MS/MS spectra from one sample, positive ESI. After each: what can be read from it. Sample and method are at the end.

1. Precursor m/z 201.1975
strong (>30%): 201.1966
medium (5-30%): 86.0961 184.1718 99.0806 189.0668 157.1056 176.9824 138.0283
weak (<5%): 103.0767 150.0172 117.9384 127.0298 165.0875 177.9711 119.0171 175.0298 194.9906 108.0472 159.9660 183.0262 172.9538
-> Mass differences fit NH3 to 184.1718. Ion formula C11H25N2O+; adduct and structure open. This scan alone may not settle the call. Retention 2.1 min.

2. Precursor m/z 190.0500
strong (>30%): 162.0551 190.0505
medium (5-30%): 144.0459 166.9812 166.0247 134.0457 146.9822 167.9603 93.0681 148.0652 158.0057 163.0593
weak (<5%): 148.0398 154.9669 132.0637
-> Mass differences fit CO to 162.0551. Ion C10H8NO3+, likely [M+H]+ of C10H7NO3; structure open. This scan alone may not settle the call. (p = 0.80). Retention 1.5 min.
Ranked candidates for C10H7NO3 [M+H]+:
0.12 Kynurenic acid, O=C(O)c1cc(=O)c2ccccc2[nH]1
0.88 not listed

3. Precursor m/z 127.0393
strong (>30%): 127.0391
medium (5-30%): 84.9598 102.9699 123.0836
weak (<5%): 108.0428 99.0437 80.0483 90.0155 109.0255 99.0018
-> Mass differences fit CO to 99.0437. Best ion formula, uncertain: C6H7O3+. This scan alone may not settle the call. Retention 1.3 min.

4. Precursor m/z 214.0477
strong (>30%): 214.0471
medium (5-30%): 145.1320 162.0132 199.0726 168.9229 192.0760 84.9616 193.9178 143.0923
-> Ion formula C10H9NNaO3+; adduct and structure open. Another ion of the same compound would help confirm this. Retention 2.1 min.

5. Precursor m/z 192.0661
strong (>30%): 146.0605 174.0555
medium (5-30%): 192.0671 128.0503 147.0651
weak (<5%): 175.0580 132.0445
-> Mass differences fit H2O to 174.0555, CH2O2 to 146.0605, CH2O2 + H2O to 128.0503. Likely (2-oxo-2,3-dihydro-1H-indol-3-yl)acetic acid, O=C(O)CC1C(O)=Nc2ccccc21 (C10H9NO3, [M+H]+). Class: Indoles and derivatives. (p = 0.78). Retention 2.1 min.
Ranked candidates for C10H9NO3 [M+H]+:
0.78 (2-oxo-2,3-dihydro-1H-indol-3-yl)acetic acid, O=C(O)CC1C(O)=Nc2ccccc21
0.03 4-hydroxy-1,2-dihydroquinoline-2-carboxylic acid, O=C(O)C1C=C(O)c2ccccc2N1
0.19 not listed

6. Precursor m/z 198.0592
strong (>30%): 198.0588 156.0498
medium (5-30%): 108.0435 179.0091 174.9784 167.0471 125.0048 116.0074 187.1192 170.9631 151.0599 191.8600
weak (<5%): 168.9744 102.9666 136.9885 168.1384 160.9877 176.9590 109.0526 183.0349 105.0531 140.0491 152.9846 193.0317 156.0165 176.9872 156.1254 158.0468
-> Best ion formula, uncertain: C9H12NO2S+. This scan alone may not settle the call. Retention 2.1 min.

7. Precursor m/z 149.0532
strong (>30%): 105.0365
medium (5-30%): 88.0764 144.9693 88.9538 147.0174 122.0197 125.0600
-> Fragments with one fitting formula: 88.0764 C4H10NO+. No confident formula. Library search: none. Retention 1.6 min.

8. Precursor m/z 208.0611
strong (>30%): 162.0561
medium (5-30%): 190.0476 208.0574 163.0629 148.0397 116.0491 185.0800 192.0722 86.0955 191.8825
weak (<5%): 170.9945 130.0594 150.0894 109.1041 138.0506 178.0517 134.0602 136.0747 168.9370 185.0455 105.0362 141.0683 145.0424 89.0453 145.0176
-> Mass differences fit CH2O2 to 162.0561. Ion C10H10NO4+, likely [M+H]+ of C10H9NO4; structure open. This scan alone may not settle the call. (p = 0.88). Retention 1.4 min.

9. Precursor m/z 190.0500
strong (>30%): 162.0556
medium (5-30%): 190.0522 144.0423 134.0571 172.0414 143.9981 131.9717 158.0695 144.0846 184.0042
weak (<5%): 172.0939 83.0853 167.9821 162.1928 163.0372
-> Mass differences fit CO to 162.0556. Ion formula C10H8NO3+; adduct and structure open. This scan alone may not settle the call. (p = 0.97). Retention 1.5 min.

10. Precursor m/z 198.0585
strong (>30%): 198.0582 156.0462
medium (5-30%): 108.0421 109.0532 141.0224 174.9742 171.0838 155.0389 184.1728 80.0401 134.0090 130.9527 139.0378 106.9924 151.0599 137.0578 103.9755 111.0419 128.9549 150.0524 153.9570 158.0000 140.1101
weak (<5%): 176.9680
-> Best ion formula, uncertain: C9H12NO2S+. This scan alone may not settle the call. Some main peaks are unassigned, so the spectrum may be mixed. Retention 2.1 min.

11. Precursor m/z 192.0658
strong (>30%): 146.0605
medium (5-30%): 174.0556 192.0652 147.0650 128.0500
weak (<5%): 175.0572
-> Mass differences fit H2O to 174.0556, CH2O2 to 146.0605. Main product ions: 174.0556 C10H8NO2+, 146.0605 C9H8NO+, 128.0500 C9H6N+. Likely (2-oxo-2,3-dihydro-1H-indol-3-yl)acetic acid, O=C(O)CC1C(O)=Nc2ccccc21 (C10H9NO3, [M+H]+). Class: Indoles and derivatives. (p = 0.78). Retention 2.1 min.
Ranked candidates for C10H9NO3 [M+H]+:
0.78 (2-oxo-2,3-dihydro-1H-indol-3-yl)acetic acid, O=C(O)CC1C(O)=Nc2ccccc21
0.03 4-hydroxy-1,2-dihydroquinoline-2-carboxylic acid, O=C(O)C1C=C(O)c2ccccc2N1
0.19 not listed

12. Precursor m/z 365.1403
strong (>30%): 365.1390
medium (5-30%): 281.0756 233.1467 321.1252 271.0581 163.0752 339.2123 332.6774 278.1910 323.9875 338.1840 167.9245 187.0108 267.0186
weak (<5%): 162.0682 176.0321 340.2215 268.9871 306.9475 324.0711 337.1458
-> Mass differences fit CO to 337.1458. Best ion formula, uncertain: C17H26NaO5S+. Another ion of the same compound would help confirm this. Retention 1.3 min.

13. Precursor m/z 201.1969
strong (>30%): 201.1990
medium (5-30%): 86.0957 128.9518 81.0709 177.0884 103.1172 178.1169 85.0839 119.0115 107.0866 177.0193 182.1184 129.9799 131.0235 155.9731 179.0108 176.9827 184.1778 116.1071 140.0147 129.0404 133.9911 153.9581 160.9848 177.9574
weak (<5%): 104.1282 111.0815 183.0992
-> Fragments with one fitting formula: 86.0957 C5H12N+. No confident formula. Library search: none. Retention 2.1 min.

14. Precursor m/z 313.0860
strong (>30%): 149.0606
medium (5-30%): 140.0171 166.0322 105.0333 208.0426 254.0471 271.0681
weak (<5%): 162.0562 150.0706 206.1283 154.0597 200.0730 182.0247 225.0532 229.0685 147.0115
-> Likely Acetaminophen mercapturate, CC(=O)Nc1ccc(O)c(SCC(NC(C)=O)C(=O)O)c1 (C13H16N2O5S, [M+H]+). Class: Carboxylic acids and derivatives. This scan alone may not settle the call. (p = 0.70). Retention 1.5 min.
Ranked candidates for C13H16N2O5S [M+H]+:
0.70 Acetaminophen mercapturate, CC(=O)Nc1ccc(O)c(SCC(NC(C)=O)C(=O)O)c1
0.30 not listed

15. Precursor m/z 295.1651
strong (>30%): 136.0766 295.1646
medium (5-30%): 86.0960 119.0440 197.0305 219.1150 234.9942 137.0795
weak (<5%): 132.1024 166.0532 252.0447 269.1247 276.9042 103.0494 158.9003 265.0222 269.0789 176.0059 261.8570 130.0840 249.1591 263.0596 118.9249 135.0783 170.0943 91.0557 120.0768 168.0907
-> Fragments: 136.0766 C8H10NO+, 132.1024 C6H14NO2+, 103.0494 C3H7N2O2+, 86.0960 C5H12N+. [M+H]+ of C15H22N2O4; a weak lead is H-Tyr-Leu-OH, CC(C)CC(NC(=O)C(N)Cc1ccc(O)cc1)C(=O)O or something close to it. Class: Carboxylic acids and derivatives. (p = 0.60). Retention 1.9 min.
Ranked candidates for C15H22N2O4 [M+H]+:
0.20 H-Tyr-Leu-OH, CC(C)CC(NC(=O)C(N)Cc1ccc(O)cc1)C(=O)O
0.07 H-Tyr-Ile-OH, CCC(C)C(NC(=O)C(N)Cc1ccc(O)cc1)C(=O)O
0.05 CCCCC(NC(=O)C(N)Cc1ccc(O)cc1)C(=O)O
0.68 not listed

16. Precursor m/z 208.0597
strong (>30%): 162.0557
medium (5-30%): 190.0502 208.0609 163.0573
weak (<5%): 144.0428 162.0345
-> Ion C10H10NO4+, likely [M+H]+ of C10H9NO4; structure open. This scan alone may not settle the call. (p = 0.88). Retention 1.5 min.

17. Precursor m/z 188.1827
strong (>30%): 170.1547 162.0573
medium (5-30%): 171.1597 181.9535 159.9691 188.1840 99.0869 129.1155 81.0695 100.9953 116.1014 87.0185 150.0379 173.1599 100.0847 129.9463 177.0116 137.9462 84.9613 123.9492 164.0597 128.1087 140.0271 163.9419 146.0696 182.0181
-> No confident formula. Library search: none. Retention 1.6 min.

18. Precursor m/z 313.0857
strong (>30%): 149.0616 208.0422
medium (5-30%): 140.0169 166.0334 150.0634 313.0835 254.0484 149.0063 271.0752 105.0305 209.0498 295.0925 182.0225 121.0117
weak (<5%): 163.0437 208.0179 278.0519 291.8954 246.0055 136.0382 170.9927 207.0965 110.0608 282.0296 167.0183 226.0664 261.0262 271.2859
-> Fragments: 254.0484 C11H12NO4S+, 208.0422 C10H10NO2S+, 149.0063 C8H5OS+, 140.0169 C6H6NOS+. Ion formula C13H17N2O5S+; adduct and structure open. Some main peaks are unassigned, so the spectrum may be mixed. Retention 1.6 min.

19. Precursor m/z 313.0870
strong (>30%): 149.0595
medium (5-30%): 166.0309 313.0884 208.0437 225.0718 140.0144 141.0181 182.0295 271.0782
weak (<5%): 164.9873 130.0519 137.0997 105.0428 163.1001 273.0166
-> Likely Acetaminophen mercapturate, CC(=O)Nc1ccc(O)c(SCC(NC(C)=O)C(=O)O)c1 (C13H16N2O5S, [M+H]+). Class: Carboxylic acids and derivatives. This scan alone may not settle the call. (p = 0.70). Retention 1.6 min.
Ranked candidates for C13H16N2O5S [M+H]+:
0.70 Acetaminophen mercapturate, CC(=O)Nc1ccc(O)c(SCC(NC(C)=O)C(=O)O)c1
0.30 not listed

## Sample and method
Sample origin: Homo sapiens
Mass spectrometer: impact
Sample metadata: time: day 6; extract: ethanol-water (9:1); material: feces; method: C18 reverse phase, ESI positive, Maxis Impact HD; clinical group: healthy
Study: Malawi Legume Study
